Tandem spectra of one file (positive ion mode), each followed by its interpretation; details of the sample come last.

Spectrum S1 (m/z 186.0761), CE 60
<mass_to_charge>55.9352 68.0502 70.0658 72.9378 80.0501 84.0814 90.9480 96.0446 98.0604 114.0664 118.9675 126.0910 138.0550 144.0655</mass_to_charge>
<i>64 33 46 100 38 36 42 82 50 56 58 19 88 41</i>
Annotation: Ion C8H12NO4+, likely [M+H-2H2O]+ of C8H15NO6; structure open. Estimated probability 0.70. The spectrum may be mixed. RT 1.9 min.
Fragment ions: m/z 144.0655 C6H10NO3+ (C2H2O lost) | m/z 138.0550 C7H8NO2+ (CH4O2 lost) | m/z 98.0604 C5H8NO+ (C3H4O3 lost) | m/z 96.0446 C5H6NO+ (C3H6O3 lost) | m/z 84.0814 C5H10N+ (C3H2O4 lost) | m/z 80.0501 C5H6N+ (C3H6O4 lost) | m/z 70.0658 C4H8N+ (C4H4O4 lost) | m/z 68.0502 C4H6N+ (C4H6O4 lost)
Chance of each structure: N-acetylglucosamine, CC(=O)NC1C(O)OC(CO)C(O)C1O as [M+H-2H2O]+ (0.27) | CC(=O)NC1C2OCC(O2)C(O)C1O as [M+H-H2O]+ (0.17) | N-Acetyl-D-Mannosamine, CC(=O)NC(C=O)C(O)C(O)C(O)CO as [M+H-2H2O]+ (0.13) | CC(=O)NC1=CC(O)C(CO)OC1O as [M+H-H2O]+ (0.04) | not listed (0.39)

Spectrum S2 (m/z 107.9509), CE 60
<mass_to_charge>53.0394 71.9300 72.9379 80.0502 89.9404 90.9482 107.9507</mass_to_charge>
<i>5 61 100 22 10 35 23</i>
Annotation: Reads as inorganic or metal-containing ion. Estimated probability 0.80. RT 1.9 min.

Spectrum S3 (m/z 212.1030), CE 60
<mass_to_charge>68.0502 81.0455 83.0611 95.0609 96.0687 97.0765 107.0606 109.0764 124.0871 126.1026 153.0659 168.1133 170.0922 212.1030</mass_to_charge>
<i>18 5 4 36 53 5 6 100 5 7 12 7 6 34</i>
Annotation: Likely N-Acetyl-3-methylhistidine, CC(=O)NC(Cc1cncn1C)C(=O)O (C9H13N3O3, [M+H]+). Class: Carboxylic acids and derivatives. Estimated probability 0.78. RT 1.9 min.
Fragment ions: m/z 212.1030 C9H14N3O3+ precursor | m/z 170.0922 C7H12N3O2+ (C2H2O lost) | m/z 168.1133 C8H14N3O+ (CO2 lost) | m/z 153.0659 C7H9N2O2+ (piece *C(Cc1cncn1C)C(=O)O) | m/z 126.1026 C6H12N3+ (C3H2O3 lost) | m/z 124.0871 C6H10N3+ (C3H4O3 lost) | m/z 109.0764 C6H9N2+ (C3H5NO3 lost) | m/z 107.0606 C6H7N2+ (C3H7NO3 lost) | m/z 97.0765 C5H9N2+ (piece *Cc1cncn1C) | m/z 95.0609 C5H7N2+ (piece *Cc1cncn1C) | m/z 83.0611 C4H7N2+ (piece *c1cncn1C) | m/z 81.0455 C4H5N2+ (piece *c1cncn1C) | m/z 68.0502 C4H6N+ (C5H8N2O3 lost)
Chance of each structure for C9H13N3O3 [M+H]+: N-Acetyl-3-methylhistidine, CC(=O)NC(Cc1cncn1C)C(=O)O (0.78) | N-Acetyl-1-methyl-histidine, CC(=O)NC(Cc1cn(C)cn1)C(=O)O (0.03) | not listed (0.19)

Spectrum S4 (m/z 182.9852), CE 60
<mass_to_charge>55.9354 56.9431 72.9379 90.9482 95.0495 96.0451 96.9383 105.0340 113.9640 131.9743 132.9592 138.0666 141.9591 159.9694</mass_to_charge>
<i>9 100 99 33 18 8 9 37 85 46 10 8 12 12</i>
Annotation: Reads as inorganic or metal-containing ion. Estimated probability 0.80. RT 1.9 min.

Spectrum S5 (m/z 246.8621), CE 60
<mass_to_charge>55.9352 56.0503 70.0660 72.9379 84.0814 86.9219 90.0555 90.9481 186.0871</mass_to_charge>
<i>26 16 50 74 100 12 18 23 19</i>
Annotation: Reads as inorganic or metal-containing ion. This scan alone may not settle the call. Estimated probability 0.78. The spectrum may be mixed. RT 2.0 min.

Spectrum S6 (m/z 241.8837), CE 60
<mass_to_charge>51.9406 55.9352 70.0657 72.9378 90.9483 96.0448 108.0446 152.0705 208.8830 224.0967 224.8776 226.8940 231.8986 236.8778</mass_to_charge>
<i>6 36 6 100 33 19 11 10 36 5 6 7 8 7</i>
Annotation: Reads as inorganic or metal-containing ion. Estimated probability 0.80. RT 2.0 min.

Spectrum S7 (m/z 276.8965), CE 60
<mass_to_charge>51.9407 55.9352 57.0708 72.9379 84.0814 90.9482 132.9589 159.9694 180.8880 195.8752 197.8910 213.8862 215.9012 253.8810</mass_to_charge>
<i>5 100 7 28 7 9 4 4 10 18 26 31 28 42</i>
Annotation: Reads as inorganic or metal-containing ion. Estimated probability 0.80. RT 2.0 min.

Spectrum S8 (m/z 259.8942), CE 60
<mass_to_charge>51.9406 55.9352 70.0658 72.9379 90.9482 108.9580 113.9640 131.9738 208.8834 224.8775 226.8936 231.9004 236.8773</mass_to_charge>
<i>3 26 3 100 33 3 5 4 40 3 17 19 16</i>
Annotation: Reads as inorganic or metal-containing ion. Estimated probability 0.80. RT 2.1 min.

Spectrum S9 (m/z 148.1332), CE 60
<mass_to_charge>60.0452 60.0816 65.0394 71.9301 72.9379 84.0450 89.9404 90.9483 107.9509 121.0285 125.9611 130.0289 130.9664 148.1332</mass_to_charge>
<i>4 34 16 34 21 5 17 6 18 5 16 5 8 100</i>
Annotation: Composition C7H18NO2+; not identified further. This scan alone may not settle the call. RT 2.1 min.

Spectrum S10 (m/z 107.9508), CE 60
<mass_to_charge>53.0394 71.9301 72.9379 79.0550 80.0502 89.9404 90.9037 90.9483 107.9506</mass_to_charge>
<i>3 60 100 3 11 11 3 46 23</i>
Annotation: Reads as inorganic or metal-containing ion. Estimated probability 0.80. RT 2.1 min.

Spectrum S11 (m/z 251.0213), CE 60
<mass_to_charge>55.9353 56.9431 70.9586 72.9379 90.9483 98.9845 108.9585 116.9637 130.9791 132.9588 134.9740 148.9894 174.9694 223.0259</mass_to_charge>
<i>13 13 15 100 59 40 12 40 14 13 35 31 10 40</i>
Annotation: Reads as inorganic or metal-containing ion. Estimated probability 0.80. RT 2.1 min.

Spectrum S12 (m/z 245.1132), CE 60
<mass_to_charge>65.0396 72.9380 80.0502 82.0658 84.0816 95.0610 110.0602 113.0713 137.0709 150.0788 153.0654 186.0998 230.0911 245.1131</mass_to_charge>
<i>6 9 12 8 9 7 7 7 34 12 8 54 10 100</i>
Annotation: Likely palythine, COC1C(=N)CC(O)(CO)CC1=NCC(=O)O (C10H16N2O5, [M+H]+). Estimated probability 0.88. RT 2.1 min.
Fragment ions: m/z 245.1131 C10H17N2O5+ precursor | m/z 230.0911 C9H14N2O5+• | m/z 150.0788 C8H10N2O+• | m/z 137.0709 C7H9N2O+ (C3H8O4 lost) | m/z 113.0713 C5H9N2O+ (C5H8O4 lost) | m/z 110.0602 C6H8NO+ (C4H9NO4 lost) | m/z 95.0610 C5H7N2+ (C5H10O5 lost) | m/z 84.0816 C5H10N+ (C5H7NO5 lost) | m/z 82.0658 C5H8N+ (C5H9NO5 lost) | m/z 80.0502 C5H6N+ (C5H11NO5 lost) | m/z 65.0396 C5H5+ (C5H12N2O5 lost)
Chance of each structure for C10H16N2O5 [M+H]+: palythine, COC1C(=N)CC(O)(CO)CC1=NCC(=O)O (0.88) | not listed (0.12)

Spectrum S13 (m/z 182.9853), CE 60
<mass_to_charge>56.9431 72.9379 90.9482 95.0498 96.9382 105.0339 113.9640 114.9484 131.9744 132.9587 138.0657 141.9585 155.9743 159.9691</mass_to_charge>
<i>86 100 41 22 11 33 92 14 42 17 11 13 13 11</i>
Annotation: Reads as inorganic or metal-containing ion. Estimated probability 0.80. RT 2.2 min.

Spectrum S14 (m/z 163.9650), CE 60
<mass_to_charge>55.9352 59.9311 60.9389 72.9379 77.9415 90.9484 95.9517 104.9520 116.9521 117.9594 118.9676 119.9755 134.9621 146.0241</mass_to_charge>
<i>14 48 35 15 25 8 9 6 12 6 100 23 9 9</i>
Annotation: Reads as inorganic or metal-containing ion. Estimated probability 0.80. RT 2.2 min.

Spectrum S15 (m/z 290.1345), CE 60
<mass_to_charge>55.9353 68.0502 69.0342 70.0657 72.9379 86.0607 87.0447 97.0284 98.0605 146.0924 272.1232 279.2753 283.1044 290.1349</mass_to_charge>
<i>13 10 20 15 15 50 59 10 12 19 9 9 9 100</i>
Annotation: Best ion formula, uncertain: C11H20N3O6+. Estimated probability 0.62. RT 2.2 min.
Fragment ions: m/z 290.1349 C11H20N3O6+ precursor | m/z 146.0924 C5H12N3O2+ (C6H8O4 lost) | m/z 98.0605 C5H8NO+ (C6H12N2O5 lost) | m/z 97.0284 C5H5O2+ (C6H15N3O4 lost) | m/z 87.0447 C4H7O2+ | m/z 86.0607 C4H8NO+ | m/z 70.0657 C4H8N+ | m/z 69.0342 C4H5O+ | m/z 68.0502 C4H6N+

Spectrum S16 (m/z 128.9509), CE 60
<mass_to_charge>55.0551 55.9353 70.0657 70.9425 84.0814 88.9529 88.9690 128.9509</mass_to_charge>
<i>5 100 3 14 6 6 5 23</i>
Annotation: Reads as inorganic or metal-containing ion. Estimated probability 0.80. RT 2.2 min.

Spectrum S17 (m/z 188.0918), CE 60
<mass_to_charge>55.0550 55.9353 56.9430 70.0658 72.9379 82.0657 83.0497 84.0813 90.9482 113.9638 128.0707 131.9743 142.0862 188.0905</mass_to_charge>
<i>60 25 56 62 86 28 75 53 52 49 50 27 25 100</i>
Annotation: Mass differences fit CH2O2 to 142.0862, C2H4O2 to 128.0707. Low-mass fragments fit 128.0707 C6H10NO2+, 84.0813 C5H10N+, 83.0497 C5H7O+, 82.0657 C5H8N+, 70.0658 C4H8N+. Possible markers: 84.0813 (lysine or pipecolate immonium), 70.0658 (proline immonium). No confident formula. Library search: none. RT 2.2 min.

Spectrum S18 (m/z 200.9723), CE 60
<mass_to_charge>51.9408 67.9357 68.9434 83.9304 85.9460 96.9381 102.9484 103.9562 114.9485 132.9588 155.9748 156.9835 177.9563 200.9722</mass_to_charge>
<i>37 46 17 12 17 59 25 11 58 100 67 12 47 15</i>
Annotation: Reads as inorganic or metal-containing ion. Estimated probability 0.80. RT 2.2 min.

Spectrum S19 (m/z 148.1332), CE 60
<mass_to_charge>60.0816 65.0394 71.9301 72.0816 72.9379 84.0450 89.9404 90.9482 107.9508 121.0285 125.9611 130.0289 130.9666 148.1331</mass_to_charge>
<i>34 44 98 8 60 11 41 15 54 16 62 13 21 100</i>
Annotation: Composition C7H18NO2+; not identified further. This scan alone may not settle the call. Much of the strong signal is not assigned to this ion. RT 2.3 min.

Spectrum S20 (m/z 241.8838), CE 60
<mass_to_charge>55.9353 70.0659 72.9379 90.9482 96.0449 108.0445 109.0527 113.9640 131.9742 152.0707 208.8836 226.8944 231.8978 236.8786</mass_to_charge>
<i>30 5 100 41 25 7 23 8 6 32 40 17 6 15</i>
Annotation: Reads as inorganic or metal-containing ion. Estimated probability 0.80. RT 2.3 min.

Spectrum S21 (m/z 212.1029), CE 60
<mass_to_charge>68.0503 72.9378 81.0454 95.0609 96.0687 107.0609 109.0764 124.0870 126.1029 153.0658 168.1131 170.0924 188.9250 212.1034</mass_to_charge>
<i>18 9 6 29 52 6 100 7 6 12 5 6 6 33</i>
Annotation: Likely N-Acetyl-3-methylhistidine, CC(=O)NC(Cc1cncn1C)C(=O)O (C9H13N3O3, [M+H]+). Class: Carboxylic acids and derivatives. Estimated probability 0.78. RT 2.3 min.
Fragment ions: m/z 212.1034 C9H14N3O3+ precursor | m/z 170.0924 C7H12N3O2+ (C2H2O lost) | m/z 168.1131 C8H14N3O+ (CO2 lost) | m/z 153.0658 C7H9N2O2+ (piece *C(Cc1cncn1C)C(=O)O) | m/z 126.1029 C6H12N3+ (C3H2O3 lost) | m/z 124.0870 C6H10N3+ (C3H4O3 lost) | m/z 109.0764 C6H9N2+ (C3H5NO3 lost) | m/z 107.0609 C6H7N2+ (C3H7NO3 lost) | m/z 95.0609 C5H7N2+ (piece *Cc1cncn1C) | m/z 81.0454 C4H5N2+ (piece *c1cncn1C) | m/z 68.0503 C4H6N+ (C5H8N2O3 lost)
Chance of each structure for C9H13N3O3 [M+H]+: N-Acetyl-3-methylhistidine, CC(=O)NC(Cc1cncn1C)C(=O)O (0.78) | N-Acetyl-1-methyl-histidine, CC(=O)NC(Cc1cn(C)cn1)C(=O)O (0.03) | not listed (0.19)

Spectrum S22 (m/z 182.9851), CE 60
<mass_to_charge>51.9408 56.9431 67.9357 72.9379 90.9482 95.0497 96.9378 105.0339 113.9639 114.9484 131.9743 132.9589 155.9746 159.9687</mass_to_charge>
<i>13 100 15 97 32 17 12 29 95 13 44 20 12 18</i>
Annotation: Reads as inorganic or metal-containing ion. Estimated probability 0.80. RT 2.4 min.

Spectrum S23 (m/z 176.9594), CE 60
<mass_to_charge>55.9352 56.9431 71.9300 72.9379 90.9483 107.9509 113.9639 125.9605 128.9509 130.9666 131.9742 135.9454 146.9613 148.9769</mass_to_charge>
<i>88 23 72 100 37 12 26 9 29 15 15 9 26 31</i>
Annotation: Reads as inorganic or metal-containing ion. Estimated probability 0.80. RT 2.4 min.

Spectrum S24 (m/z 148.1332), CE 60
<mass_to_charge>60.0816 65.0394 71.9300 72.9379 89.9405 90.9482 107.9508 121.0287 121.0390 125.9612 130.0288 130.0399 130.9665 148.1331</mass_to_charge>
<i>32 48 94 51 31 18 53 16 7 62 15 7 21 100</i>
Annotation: Best ion formula, uncertain: C7H18NO2+. This spectrum alone may not be enough to confirm it. Much of the strong signal is not assigned to this ion. RT 2.5 min.

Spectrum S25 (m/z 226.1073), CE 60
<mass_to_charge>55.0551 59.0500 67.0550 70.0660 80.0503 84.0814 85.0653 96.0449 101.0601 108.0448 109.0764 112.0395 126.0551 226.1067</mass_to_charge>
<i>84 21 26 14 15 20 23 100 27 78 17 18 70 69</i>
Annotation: Mass differences fit C6H10O4 to 80.0503. Low-mass fragments fit 126.0551 C6H8NO2+, 112.0395 C5H6NO2+, 109.0764 C6H9N2+, 108.0448 C6H6NO+, 101.0601 C5H9O2+, 96.0449 C5H6NO+, 85.0653 C5H9O+, 84.0814 C5H10N+, 80.0503 C5H6N+, 67.0550 C5H7+. Possible markers: 84.0814 (lysine or pipecolate immonium). No confident formula. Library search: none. RT 2.7 min.

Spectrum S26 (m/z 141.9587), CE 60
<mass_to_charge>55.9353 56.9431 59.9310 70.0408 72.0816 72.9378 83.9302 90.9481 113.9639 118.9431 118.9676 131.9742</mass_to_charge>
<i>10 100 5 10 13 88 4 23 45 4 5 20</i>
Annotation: Reads as inorganic or metal-containing ion. Estimated probability 0.80. RT 2.8 min.

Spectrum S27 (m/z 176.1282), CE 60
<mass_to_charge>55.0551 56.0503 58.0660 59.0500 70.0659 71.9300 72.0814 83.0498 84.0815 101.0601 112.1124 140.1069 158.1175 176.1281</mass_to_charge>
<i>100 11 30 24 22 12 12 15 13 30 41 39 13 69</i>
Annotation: Likely 5-(2-hydroxypropylamino)pentanoic acid, CC(O)CNCCCCC(=O)O (C8H17NO3, [M+H]+). Estimated probability 0.77. RT 2.9 min.
Fragment ions: m/z 176.1281 C8H18NO3+ precursor | m/z 158.1175 C8H16NO2+ (H2O lost) | m/z 140.1069 C8H14NO+ (2 H2O lost) | m/z 112.1124 C7H14N+ (CH2O2 + H2O lost) | m/z 101.0601 C5H9O2+ (piece *CCCCC(=O)O) | m/z 84.0815 C5H10N+ (C3H8O3 lost) | m/z 83.0498 C5H7O+ (C3H11NO2 lost) | m/z 72.0814 C4H10N+ (C4H8O3 lost) | m/z 70.0659 C4H8N+ (C4H10O3 lost) | m/z 59.0500 C3H7O+ (C5H11NO2 lost) | m/z 58.0660 C3H8N+ (C5H10O3 lost) | m/z 56.0503 C3H6N+ (C5H12O3 lost) | m/z 55.0551 C4H7+ (C4H11NO3 lost)
Chance of each structure for C8H17NO3 [M+H]+: 5-(2-hydroxypropylamino)pentanoic acid, CC(O)CNCCCCC(=O)O (0.77) | not listed (0.23)

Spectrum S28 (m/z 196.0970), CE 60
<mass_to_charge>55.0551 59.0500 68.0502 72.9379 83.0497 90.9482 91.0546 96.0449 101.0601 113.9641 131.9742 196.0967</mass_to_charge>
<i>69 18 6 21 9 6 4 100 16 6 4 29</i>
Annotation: Best ion formula, uncertain: C10H14NO3+. Estimated probability 0.84. RT 3.0 min.
Fragment ions: m/z 196.0967 C10H14NO3+ precursor | m/z 101.0601 C5H9O2+ (C5H5NO lost) | m/z 96.0449 C5H6NO+ (C5H8O2 lost) | m/z 83.0497 C5H7O+ (C5H7NO2 lost) | m/z 68.0502 C4H6N+ (C6H8O3 lost) | m/z 59.0500 C3H7O+ (C7H7NO2 lost) | m/z 55.0551 C4H7+ (C6H7NO3 lost)

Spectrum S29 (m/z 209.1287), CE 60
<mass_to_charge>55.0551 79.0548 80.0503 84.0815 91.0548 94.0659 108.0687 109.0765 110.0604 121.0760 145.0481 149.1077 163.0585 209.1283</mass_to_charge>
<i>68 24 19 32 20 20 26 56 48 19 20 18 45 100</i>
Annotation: Best ion formula, uncertain: C11H17N2O2+. Estimated probability 0.54. RT 3.0 min.
Fragment ions: m/z 209.1283 C11H17N2O2+ precursor | m/z 149.1077 C9H13N2+ (C2H4O2 lost) | m/z 121.0760 C7H9N2+ (C4H8O2 lost) | m/z 110.0604 C6H8NO+ (C5H9NO lost) | m/z 109.0765 C6H9N2+ (C5H8O2 lost) | m/z 108.0687 C6H8N2+• | m/z 94.0659 C6H8N+ (C5H9NO2 lost) | m/z 91.0548 C7H7+ (C4H10N2O2 lost) | m/z 84.0815 C5H10N+ (C6H7NO2 lost) | m/z 80.0503 C5H6N+ (C6H11NO2 lost) | m/z 79.0548 C6H7+ (C5H10N2O2 lost) | m/z 55.0551 C4H7+ (C7H10N2O2 lost)

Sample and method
Sample origin: Rattus norvegicus
Acquired on: Thermo Q Exactive Orbitrap
This injection: health: CCl4-induced liver fibrosis; material: feces; treatment: Rhododendron molle extract; time: 2 weeks; dose: 0.315 g/kg body weight; concentration: 0.315g/kg (body weight)
Study: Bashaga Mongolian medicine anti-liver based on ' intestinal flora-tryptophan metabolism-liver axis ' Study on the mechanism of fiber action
